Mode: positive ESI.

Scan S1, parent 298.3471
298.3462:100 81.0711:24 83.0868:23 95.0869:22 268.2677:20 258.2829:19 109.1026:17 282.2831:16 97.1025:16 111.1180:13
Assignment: Small ions: 83.0868 C6H11+, 81.0711 C6H9+. Observed at 5.1 min.

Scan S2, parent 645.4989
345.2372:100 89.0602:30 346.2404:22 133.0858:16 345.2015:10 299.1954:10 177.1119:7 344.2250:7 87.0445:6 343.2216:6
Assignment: Ion formula probably C32H70NO11+. The selected precursor is its M+1 isotope peak. Observed at 5.5 min.

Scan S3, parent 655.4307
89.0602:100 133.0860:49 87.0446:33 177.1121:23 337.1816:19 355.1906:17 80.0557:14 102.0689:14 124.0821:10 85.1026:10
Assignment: Small ions: 89.0602 C4H9O2+, 87.0446 C4H7O2+. Observed at 5.5 min.

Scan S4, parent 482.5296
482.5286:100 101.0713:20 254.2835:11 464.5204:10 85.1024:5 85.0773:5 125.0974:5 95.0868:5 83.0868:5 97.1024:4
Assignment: Neutral losses: H2O to 464.5204. Small ions: 125.0974 C8H13O+, 101.0713 C4H9N2O+, 97.1024 C7H13+, 85.1024 C6H13+. Observed at 5.8 min.

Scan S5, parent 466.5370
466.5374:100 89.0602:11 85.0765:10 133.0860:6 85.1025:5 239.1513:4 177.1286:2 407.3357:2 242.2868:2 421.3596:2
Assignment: Small ions: 89.0602 C4H9O2+, 85.0765 C4H9N2+. Observed at 5.9 min.

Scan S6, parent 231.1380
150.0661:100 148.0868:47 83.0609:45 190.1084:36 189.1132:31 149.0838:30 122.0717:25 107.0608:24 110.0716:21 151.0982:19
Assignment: Small ions: 83.0609 C4H7N2+. Observed at 5.9 min.

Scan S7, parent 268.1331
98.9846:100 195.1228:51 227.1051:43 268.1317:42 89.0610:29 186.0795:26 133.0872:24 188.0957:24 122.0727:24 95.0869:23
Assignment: Small ions: 133.0872 C6H13O3+. Observed at 6.3 min.

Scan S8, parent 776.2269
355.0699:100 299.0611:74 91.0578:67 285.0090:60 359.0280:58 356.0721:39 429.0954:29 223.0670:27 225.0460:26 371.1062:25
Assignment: Reads as siloxane background ion. Observed at 6.4 min.

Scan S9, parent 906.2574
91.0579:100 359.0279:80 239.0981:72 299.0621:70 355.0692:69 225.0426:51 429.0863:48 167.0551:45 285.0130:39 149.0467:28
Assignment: Reads as siloxane background ion. Observed at 6.7 min.

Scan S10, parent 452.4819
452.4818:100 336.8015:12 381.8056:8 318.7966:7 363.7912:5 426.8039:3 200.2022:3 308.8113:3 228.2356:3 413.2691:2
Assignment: Not annotated. Observed at 7.0 min.

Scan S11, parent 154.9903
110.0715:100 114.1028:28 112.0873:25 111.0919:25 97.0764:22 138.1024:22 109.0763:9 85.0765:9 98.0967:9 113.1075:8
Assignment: Unknown. Observed at 7.1 min.

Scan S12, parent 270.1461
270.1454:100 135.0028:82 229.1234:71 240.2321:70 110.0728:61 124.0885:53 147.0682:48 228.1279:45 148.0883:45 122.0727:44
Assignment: Neutral losses: C6H10O4 to 124.0885. Observed at 7.6 min.

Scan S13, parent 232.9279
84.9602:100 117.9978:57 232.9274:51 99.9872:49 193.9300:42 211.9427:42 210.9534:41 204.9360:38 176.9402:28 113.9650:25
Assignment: Reads as inorganic or metal-containing ion. Observed at 8.1 min.

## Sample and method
Organism or sample type: Homo sapiens
Instrument: Q Exactive
Study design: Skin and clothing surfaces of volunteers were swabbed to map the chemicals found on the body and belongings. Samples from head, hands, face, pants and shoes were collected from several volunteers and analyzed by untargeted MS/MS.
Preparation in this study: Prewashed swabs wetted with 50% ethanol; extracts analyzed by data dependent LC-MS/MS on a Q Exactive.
Material: skin and surface swab
Extract: 50% ethanol swab
Study: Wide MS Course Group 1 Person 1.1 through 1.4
